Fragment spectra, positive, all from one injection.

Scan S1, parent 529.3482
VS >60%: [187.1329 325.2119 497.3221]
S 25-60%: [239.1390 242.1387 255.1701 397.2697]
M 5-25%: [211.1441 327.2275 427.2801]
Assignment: Tentative composition C27H49N2O8+. Estimated probability 0.65. Observed at 9.2 min.
Peak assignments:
- m/z 497.3221 C26H45N2O7+ loss of CH4O
- m/z 427.2801 C22H39N2O6+
- m/z 397.2697 C21H37N2O5+
- m/z 327.2275 C17H31N2O4+
- m/z 325.2119 C17H29N2O4+
- m/z 255.1701 C13H23N2O3+
- m/z 242.1387 C12H20NO4+
- m/z 239.1390 C12H19N2O3+
- m/z 211.1441 C11H19N2O2+
- m/z 187.1329 C10H19O3+

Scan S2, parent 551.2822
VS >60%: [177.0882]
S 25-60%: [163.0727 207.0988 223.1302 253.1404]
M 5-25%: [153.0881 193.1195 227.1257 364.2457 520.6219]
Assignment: Tentative formulas, best first: C27H44NaO10+, score 0.17. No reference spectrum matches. Observed at 9.1 min.

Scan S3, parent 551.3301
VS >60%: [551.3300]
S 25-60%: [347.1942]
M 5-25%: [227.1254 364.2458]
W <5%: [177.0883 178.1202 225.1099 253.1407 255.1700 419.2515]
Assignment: Tentative formulas, best first: C27H48N2NaO8+, score 0.22. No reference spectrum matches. Observed at 9.2 min.

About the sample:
Organism or sample type: Methylobacter tundripaludum
Instrument: Q-Exactive
Preparation in this study: Q-Exactive LC-MS/MS with collision energy 15 or stepped; HPLC fractions of extract re-analysed.
Genotype: knockout
Data set: Methylobacter Natural Product Discovery
